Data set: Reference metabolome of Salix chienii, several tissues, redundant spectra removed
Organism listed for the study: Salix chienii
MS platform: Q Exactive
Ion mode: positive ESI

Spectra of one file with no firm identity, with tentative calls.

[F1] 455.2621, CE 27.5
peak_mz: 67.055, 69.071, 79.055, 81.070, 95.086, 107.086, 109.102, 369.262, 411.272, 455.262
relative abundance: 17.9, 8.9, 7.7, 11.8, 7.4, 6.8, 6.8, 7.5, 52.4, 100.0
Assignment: Precursor loses CO2 to 411.272, C3H2O3 to 369.262. By mass alone: 109.102 C8H13+, 107.086 C8H11+, 95.086 C7H11+, 81.070 C6H9+, 79.055 C6H7+, 69.071 C5H9+, 67.055 C5H7+. Tentative formulas, best first: C22H40NaO8+, score 0.17. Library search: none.

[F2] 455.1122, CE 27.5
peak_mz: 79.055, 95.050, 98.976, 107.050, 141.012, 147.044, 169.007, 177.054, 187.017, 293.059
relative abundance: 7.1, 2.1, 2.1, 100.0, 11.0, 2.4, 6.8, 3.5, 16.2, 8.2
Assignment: Tentative formulas, best first: C19H23N2O9S+, score 0.79. If right, neutral C19H22N2O9S, [M+H]+. Under C19H23N2O9S+: main product ions: 293.059 C13H13N2O4S+, 169.007 C6H5N2O2S+, 141.012 C5H5N2OS+, 107.050 C7H7O+, 79.055 C6H7+. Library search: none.

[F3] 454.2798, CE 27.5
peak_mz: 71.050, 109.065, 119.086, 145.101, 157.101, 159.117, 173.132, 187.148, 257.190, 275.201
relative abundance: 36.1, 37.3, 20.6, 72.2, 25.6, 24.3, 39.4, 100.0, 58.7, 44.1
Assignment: Likely formula C24H36O7 ([M+NH4]+, ion C24H40NO7+). Confidence 0.84.
Fragment ions: 275.201 C18H27O2+; 257.190 C18H25O+; 187.148 C14H19+; 173.132 C13H17+; 159.117 C12H15+; 157.101 C12H13+; 145.101 C11H13+; 119.086 C9H11+; 109.065 C7H9O+; 71.050 C4H7O+
